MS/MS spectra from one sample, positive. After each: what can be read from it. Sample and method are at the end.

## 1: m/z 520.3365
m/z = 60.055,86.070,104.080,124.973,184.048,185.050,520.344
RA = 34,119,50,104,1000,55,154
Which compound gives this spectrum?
Composition C26H51NO7P+; not identified further. A better scan would help confirm this. Some main peaks are unassigned, so the spectrum may be mixed. Retention 496 s.

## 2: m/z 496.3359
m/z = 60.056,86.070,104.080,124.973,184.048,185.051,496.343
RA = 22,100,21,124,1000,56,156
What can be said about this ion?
Composition C24H51NO7P+; not identified further. A better scan would help confirm this. Retention 510 s.

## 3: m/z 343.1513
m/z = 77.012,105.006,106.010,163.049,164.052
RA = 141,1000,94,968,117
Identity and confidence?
Composition C20H23O5+; not identified further. A better scan would help confirm this. Some main peaks are unassigned, so the spectrum may be mixed. Retention 510 s.

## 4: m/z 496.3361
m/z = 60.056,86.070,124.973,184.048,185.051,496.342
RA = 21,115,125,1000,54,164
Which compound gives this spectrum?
Composition C24H51NO7P+; not identified further. A better scan would help confirm this. Retention 511 s.

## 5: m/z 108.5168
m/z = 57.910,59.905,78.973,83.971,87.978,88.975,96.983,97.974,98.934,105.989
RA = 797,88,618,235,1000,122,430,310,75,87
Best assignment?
Likely inorganic or metal-containing ion. (p = 0.80). Retention 516 s.

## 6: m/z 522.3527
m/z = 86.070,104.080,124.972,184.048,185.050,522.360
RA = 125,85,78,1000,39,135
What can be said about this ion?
Composition C26H53NO7P+; not identified further. A better scan would help confirm this. Retention 523 s.

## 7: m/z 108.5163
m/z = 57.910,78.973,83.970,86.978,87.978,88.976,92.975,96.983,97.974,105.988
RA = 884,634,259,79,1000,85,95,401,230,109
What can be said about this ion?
Likely inorganic or metal-containing ion. (p = 0.80). Retention 527 s.

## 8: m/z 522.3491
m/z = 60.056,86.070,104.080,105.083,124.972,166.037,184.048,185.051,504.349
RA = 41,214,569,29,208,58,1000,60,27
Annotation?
Tentative composition C26H53NO7P+. A better scan would help confirm this. Retention 530 s.

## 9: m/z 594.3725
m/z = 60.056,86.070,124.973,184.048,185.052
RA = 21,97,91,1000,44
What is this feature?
Composition C29H57NO9P+; not identified further. Likely class: Glycerophospholipids. A better scan would help confirm this. (p = 0.97). Retention 549 s.

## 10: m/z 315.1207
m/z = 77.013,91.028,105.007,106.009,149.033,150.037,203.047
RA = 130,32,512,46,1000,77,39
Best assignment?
Composition C18H19O5+; not identified further. A better scan would help confirm this. Some main peaks are unassigned, so the spectrum may be mixed. Retention 646 s.

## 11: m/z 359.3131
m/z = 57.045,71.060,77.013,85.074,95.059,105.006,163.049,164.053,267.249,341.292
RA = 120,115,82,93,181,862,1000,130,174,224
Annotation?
Composition C21H43O4+; not identified further. A better scan would help confirm this. Some main peaks are unassigned, so the spectrum may be mixed. Retention 647 s.

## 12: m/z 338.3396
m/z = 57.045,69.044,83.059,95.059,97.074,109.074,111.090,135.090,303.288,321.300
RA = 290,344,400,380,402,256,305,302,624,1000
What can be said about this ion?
Tentative composition C22H44NO+. A better scan would help confirm this. Retention 671 s.

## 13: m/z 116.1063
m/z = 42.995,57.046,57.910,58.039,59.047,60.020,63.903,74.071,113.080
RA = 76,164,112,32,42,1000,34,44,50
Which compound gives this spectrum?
Composition C6H14NO+; not identified further. A better scan would help confirm this. Some main peaks are unassigned, so the spectrum may be mixed. Retention 678 s.

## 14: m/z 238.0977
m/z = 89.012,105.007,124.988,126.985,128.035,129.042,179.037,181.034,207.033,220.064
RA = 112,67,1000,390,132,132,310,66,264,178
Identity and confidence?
Composition C13H17ClNO+; not identified further. A better scan would help confirm this. Some main peaks are unassigned, so the spectrum may be mixed. Retention 680 s.

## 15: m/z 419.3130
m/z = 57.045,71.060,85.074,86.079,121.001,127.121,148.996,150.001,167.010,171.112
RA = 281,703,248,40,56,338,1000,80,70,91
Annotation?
Composition C26H43O4+; not identified further. A better scan would help confirm this. Some main peaks are unassigned, so the spectrum may be mixed. Retention 682 s.

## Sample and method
Organism or sample type: Mus musculus
Acquired on: impact II
Sample: method: reversed-phase C18, positive mode, Impact II QTOF
Title: Analysis of dietary 13C6 isotope tracing through untargeted metabolomics - Reversephasepositive part
Repository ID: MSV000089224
